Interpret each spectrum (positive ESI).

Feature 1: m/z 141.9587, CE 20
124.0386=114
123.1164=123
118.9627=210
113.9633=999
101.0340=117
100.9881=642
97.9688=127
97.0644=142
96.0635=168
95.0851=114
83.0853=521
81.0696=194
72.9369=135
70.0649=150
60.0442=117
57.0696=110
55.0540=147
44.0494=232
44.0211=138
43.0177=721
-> Likely iron adduct ion: FeC3H4NO2+. This scan alone may not settle the call. Retention 1.3 min.

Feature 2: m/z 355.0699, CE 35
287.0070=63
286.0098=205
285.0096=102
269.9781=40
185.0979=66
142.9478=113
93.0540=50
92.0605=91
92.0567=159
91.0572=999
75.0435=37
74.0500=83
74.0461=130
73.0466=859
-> Likely siloxane background ion. This scan alone may not settle the call. Retention 1.3 min.

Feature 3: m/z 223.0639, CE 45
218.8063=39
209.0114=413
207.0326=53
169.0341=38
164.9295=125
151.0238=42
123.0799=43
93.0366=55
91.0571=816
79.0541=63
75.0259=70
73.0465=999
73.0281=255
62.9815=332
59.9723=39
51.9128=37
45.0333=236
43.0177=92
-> Likely metal adduct ion. Retention 1.3 min.

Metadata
Source: Homo sapiens
Acquired on: Thermo Orbitrap Fusion Lumos Tribrid
Study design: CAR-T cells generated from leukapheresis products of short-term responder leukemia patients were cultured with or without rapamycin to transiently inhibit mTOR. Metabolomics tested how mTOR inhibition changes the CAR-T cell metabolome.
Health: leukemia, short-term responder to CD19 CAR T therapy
Method: reversed-phase positive mode
Material: CAR-T cells
Treatment: rapamycin (mTOR inhibitor)
Sample metadata: outcome: Short term responders
Project: Immunometabolism determinants of enhanced antileukemic activity upon rapamycin mediated mTOR inhibition in CAR-T cells of short-term responder leukemia patients receiving CD19 CAR T cell therapy
